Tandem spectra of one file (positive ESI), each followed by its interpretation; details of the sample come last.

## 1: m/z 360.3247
m_z:360.325 | y:100 | assignment:C24H42NO+ (precursor); m_z:256.264 | y:7 | assignment:C16H34NO+; m_z:166.117 | y:4; m_z:149.026 | y:3; m_z:137.131 | y:4 | assignment:C10H17+; m_z:122.096 | y:8 | assignment:C8H12N+; m_z:106.076 | y:13; m_z:105.070 | y:60 | assignment:C8H9+; m_z:103.054 | y:13 | assignment:C8H7+; m_z:102.974 | y:4
ID: [M+H]+ of C24H41NO; probably C16 0 N-Acyl 2-phenylethylamine, CCCCCCCCCCCCCCCC(=O)NCCc1ccccc1 or a near isomer. Likely class: Fatty Acyls. Elutes at 537 s.
Ranked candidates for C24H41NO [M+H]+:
  C16 0 N-Acyl 2-phenylethylamine, CCCCCCCCCCCCCCCC(=O)NCCc1ccccc1 (78%)
  other (22%)

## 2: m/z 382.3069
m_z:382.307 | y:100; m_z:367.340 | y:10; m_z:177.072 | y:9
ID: Ion formula C24H41NNaO+; adduct and structure open. Another ion of the same compound would help confirm this. Elutes at 539 s.

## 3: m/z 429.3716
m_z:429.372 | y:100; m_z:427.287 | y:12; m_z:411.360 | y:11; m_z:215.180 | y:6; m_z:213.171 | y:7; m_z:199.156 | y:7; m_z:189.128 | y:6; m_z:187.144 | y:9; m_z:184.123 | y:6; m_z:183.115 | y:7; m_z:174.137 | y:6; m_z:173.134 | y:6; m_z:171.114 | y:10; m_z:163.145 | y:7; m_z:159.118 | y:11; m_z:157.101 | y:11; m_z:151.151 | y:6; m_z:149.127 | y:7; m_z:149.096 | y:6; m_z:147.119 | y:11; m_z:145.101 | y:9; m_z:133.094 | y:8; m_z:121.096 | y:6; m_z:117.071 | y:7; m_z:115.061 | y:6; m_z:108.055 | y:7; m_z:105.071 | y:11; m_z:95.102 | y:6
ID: Best ion formula, uncertain: C29H49O2+. Elutes at 578 s.

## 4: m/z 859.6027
m_z:859.595 | y:7 | assignment:C52H84NaO8+ (precursor); m_z:842.475 | y:7; m_z:724.436 | y:7; m_z:647.299 | y:6; m_z:585.289 | y:6; m_z:460.313 | y:8; m_z:459.308 | y:4; m_z:453.072 | y:4; m_z:443.306 | y:9; m_z:442.299 | y:46; m_z:441.296 | y:100; m_z:440.293 | y:5; m_z:439.279 | y:14 | assignment:C26H40NaO4+; m_z:317.319 | y:7 | assignment:C23H41+; m_z:315.147 | y:6; m_z:284.201 | y:6; m_z:201.168 | y:7; m_z:116.071 | y:10
ID: Best ion formula, uncertain: C52H84NaO8+. A better scan would help confirm this. Elutes at 586 s.

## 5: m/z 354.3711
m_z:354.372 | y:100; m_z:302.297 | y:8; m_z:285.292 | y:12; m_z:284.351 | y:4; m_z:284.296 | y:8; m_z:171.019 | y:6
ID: Ion formula C23H48NO+; adduct and structure open. A better scan would help confirm this. Elutes at 593 s.

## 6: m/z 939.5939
m_z:939.594 | y:100 | assignment:C56H84NaO10+ (precursor); m_z:937.655 | y:6; m_z:937.588 | y:10; m_z:936.634 | y:16; m_z:935.642 | y:17; m_z:935.544 | y:5; m_z:749.429 | y:6; m_z:661.404 | y:6; m_z:641.440 | y:5; m_z:640.431 | y:4; m_z:637.300 | y:5 | assignment:C36H45O10+; m_z:581.236 | y:4; m_z:564.220 | y:9; m_z:529.314 | y:4; m_z:528.304 | y:16; m_z:527.296 | y:12; m_z:522.589 | y:6; m_z:507.432 | y:9; m_z:473.242 | y:5 | assignment:C32H34NaO2+; m_z:472.245 | y:11 | assignment:C27H36O7+•; m_z:471.236 | y:8; m_z:417.177 | y:8; m_z:416.177 | y:10; m_z:415.174 | y:16 | assignment:C23H27O7+; m_z:401.154 | y:5; m_z:219.169 | y:9; m_z:204.141 | y:5; m_z:163.111 | y:6 | assignment:C11H15O+
ID: Best ion formula, uncertain: C56H84NaO10+. A better scan would help confirm this. Elutes at 605 s.

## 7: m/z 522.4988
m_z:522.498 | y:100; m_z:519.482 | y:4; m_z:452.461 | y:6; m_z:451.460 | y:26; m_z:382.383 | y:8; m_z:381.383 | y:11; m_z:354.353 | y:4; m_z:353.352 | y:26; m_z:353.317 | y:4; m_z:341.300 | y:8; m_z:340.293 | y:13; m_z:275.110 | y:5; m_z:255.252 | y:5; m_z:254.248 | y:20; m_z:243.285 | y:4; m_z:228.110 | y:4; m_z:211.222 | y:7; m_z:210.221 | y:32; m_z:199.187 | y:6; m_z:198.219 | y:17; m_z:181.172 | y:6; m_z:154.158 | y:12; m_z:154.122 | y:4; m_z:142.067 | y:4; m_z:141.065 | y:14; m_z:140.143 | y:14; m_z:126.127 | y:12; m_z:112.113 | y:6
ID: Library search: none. No confident formula. Low-mass fragments fit 154.158 C10H20N+, 141.065 C6H9N2O2+, 140.143 C9H18N+, 126.127 C8H16N+. Elutes at 630 s.

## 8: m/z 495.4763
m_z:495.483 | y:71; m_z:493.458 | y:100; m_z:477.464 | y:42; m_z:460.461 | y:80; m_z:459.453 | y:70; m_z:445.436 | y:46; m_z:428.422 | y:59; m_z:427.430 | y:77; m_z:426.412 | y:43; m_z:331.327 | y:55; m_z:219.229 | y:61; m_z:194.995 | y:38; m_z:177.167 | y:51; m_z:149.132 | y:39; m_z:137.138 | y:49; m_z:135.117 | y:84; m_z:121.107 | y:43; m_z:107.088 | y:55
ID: Best ion formula, uncertain: C32H63O3+. Elutes at 642 s.

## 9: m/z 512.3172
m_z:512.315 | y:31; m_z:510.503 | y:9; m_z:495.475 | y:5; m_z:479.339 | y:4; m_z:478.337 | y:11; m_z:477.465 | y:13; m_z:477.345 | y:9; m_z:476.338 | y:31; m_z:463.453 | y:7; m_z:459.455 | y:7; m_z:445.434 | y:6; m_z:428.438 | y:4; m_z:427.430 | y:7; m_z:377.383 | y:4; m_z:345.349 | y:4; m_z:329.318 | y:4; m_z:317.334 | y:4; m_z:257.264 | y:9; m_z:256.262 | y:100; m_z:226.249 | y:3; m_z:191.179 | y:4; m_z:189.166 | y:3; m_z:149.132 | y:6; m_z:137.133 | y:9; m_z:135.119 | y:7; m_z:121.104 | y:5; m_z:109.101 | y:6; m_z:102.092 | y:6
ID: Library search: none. No confident formula. Mass differences fit HCl to 476.338. Low-mass fragments fit 149.132 C11H17+, 109.101 C8H13+. Elutes at 652 s.

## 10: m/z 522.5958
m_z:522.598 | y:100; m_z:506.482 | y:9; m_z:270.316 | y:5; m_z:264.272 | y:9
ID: Best ion formula, uncertain: C36H76N+. Elutes at 662 s.

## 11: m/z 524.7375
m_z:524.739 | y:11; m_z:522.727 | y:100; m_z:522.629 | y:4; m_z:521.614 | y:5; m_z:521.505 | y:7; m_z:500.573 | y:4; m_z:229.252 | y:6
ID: Likely inorganic or metal-containing ion. Elutes at 691 s.

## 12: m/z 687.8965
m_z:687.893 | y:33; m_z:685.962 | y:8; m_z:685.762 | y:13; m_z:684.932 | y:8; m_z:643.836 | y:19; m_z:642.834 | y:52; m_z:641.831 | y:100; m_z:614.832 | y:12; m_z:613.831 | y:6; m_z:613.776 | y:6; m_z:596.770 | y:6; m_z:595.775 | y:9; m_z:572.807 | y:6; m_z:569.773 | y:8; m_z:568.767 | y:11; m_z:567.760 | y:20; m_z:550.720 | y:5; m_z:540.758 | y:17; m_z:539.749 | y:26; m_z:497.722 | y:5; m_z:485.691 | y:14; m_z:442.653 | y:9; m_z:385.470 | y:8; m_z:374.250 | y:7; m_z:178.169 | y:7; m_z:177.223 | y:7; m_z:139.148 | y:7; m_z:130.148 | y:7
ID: Likely inorganic or metal-containing ion. Elutes at 726 s.

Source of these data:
Organism: Alcyonacea (coral)
MS platform: maXis 4G
Preparation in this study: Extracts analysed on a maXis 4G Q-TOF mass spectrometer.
Method: maXis 4G, LC-MS/MS
Material: coral extract
Data set: SIO coral
Tags: coral
MassIVE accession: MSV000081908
